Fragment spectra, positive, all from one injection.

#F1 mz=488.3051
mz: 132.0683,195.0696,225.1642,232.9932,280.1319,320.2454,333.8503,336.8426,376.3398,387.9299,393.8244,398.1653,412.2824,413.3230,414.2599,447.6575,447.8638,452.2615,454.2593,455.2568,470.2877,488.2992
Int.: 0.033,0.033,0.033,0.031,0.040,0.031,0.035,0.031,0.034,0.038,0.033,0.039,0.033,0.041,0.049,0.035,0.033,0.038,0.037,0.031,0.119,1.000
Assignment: Best ion formula, uncertain: C26H43NNaO6+. A better scan would help confirm this. Elutes at 305 s.

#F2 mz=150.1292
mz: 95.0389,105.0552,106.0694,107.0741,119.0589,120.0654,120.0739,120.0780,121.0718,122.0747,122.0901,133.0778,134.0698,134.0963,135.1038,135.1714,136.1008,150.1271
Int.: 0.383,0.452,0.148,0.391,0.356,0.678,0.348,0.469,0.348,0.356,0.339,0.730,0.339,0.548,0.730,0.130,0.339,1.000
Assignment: Best ion formula, uncertain: C10H16N+. A better scan would help confirm this. Much of the strong signal is not assigned to this ion. Elutes at 680 s.

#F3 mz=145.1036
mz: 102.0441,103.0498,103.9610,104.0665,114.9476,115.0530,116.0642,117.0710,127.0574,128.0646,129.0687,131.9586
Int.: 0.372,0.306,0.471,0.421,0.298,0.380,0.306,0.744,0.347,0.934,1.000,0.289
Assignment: Best ion formula, uncertain: C11H13+. This spectrum alone may not be enough to confirm it. Much of the strong signal is not assigned to this ion. Elutes at 415 s.

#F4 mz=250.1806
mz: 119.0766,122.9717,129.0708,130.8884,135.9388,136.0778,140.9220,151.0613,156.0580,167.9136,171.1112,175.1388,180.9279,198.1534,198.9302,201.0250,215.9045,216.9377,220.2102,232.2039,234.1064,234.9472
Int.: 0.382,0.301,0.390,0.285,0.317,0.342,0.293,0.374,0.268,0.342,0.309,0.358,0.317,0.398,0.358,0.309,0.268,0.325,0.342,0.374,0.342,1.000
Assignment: Best ion formula, uncertain: C15H24NO2+. Much of the strong signal is not assigned to this ion. Elutes at 291 s.

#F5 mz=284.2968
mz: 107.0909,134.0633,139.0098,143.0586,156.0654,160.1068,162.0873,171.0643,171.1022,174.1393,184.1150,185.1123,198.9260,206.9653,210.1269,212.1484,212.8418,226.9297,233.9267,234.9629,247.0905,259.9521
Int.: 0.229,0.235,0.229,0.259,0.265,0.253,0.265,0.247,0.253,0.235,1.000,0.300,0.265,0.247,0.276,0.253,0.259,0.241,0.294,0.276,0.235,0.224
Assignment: Best ion formula, uncertain: C18H38NO+. A better scan would help confirm this. Much of the strong signal is not assigned to this ion. Elutes at 292 s.

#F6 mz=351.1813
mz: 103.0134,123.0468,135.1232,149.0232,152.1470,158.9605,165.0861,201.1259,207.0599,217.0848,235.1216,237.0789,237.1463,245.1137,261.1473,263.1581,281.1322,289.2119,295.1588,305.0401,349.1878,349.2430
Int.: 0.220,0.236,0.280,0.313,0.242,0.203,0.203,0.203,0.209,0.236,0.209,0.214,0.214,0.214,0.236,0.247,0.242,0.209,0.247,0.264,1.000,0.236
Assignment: Best ion formula, uncertain: C17H28NaO6+. This spectrum alone may not be enough to confirm it. Much of the strong signal is not assigned to this ion. Elutes at 760 s.

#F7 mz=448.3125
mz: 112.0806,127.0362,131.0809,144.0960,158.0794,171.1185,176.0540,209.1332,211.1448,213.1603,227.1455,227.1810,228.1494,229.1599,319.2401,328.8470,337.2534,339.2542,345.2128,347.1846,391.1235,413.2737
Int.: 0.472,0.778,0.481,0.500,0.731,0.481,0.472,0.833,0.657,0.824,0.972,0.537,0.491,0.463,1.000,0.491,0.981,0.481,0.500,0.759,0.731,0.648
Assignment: Tentatively glycocholic acid, CC(CCC(=O)NCC(=O)O)C1CCC2C3C(O)CC4CC(O)CCC4(C)C3CC(O)C12C (C26H43NO6, [M+H-H2O]+). A better scan would help confirm this. Confidence 0.52. Elutes at 312 s.
Ranked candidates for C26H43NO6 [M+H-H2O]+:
  glycocholic acid, CC(CCC(=O)NCC(=O)O)C1CCC2C3C(O)CC4CC(O)CCC4(C)C3CC(O)C12C (0.52)
  CC(CCC(=O)NCC(=O)O)C1CCC2C3(O)CCC4CC(O)CCC4(C)C3CC(O)C12C (0.03)
  something else (0.45)

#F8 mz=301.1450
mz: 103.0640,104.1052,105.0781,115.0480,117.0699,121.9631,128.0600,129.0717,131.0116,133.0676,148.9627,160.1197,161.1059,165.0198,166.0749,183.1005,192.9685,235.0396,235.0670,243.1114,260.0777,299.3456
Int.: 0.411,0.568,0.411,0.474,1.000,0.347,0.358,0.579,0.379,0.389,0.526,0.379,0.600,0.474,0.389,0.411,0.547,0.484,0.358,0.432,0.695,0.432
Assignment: Best ion formula, uncertain: C16H22NaO4+. Another ion of the same compound would help confirm this. Much of the strong signal is not assigned to this ion. Elutes at 427 s.

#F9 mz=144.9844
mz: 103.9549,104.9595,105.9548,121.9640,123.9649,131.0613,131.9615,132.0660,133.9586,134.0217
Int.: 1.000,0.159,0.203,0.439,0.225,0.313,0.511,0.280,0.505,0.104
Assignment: Reads as inorganic or metal-containing ion. Confidence 0.80. Elutes at 665 s.

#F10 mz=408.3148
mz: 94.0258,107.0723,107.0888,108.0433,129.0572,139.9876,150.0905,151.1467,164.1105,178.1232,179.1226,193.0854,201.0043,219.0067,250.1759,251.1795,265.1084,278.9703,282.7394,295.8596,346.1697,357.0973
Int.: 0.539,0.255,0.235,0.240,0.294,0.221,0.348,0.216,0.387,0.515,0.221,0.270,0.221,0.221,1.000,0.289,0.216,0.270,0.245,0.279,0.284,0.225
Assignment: Best ion formula, uncertain: C24H42NO4+. A better scan would help confirm this. Much of the strong signal is not assigned to this ion. Elutes at 497 s.

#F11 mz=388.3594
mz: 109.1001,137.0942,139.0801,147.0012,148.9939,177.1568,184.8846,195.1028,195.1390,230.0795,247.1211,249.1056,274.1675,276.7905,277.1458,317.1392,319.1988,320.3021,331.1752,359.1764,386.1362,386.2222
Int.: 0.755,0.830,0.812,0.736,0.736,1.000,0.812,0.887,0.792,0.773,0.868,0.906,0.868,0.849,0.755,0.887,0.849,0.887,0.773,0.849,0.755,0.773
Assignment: Best ion formula, uncertain: C24H47NNaO+. Another ion of the same compound would help confirm this. Much of the strong signal is not assigned to this ion. Elutes at 600 s.

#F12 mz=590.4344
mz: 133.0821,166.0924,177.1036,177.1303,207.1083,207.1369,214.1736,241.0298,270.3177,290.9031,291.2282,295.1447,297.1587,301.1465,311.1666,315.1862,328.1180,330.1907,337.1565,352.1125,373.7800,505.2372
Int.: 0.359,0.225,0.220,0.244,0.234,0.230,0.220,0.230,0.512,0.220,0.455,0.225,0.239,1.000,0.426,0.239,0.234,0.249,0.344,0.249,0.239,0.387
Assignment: Best ion formula, uncertain: C31H60NO9+. A better scan would help confirm this. Elutes at 427 s.

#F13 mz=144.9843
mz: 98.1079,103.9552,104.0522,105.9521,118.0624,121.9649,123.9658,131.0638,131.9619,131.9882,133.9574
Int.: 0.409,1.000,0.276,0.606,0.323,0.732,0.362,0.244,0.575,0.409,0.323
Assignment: Best ion formula, uncertain: C5H2N2NaS+. This spectrum alone may not be enough to confirm it. Much of the strong signal is not assigned to this ion. Elutes at 602 s.

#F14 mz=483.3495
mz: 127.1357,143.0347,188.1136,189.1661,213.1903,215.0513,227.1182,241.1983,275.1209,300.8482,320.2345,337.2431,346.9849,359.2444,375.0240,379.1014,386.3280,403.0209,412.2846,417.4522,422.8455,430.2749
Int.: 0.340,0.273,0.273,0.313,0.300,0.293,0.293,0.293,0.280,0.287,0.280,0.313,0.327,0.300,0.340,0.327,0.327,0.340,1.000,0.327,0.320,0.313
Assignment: Best ion formula, uncertain: C26H47N2O6+. A better scan would help confirm this. Much of the strong signal is not assigned to this ion. Elutes at 300 s.

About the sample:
Organisms in the study include: Acropora, Porites
Instrument: maXis
Study design: Coral holobionts on remote reef islands were sampled along transects across the interface with competing algae or other corals. Samples A to E run from coral, through the interaction zone, into the competitor. The study tests how self versus non-self interactions change the coral metabolome.
Sample: setting: Malden island; extract: 70% methanol; method: maXis qTOF positive mode; transect sample: E; material: coral or algae tissue disc
Data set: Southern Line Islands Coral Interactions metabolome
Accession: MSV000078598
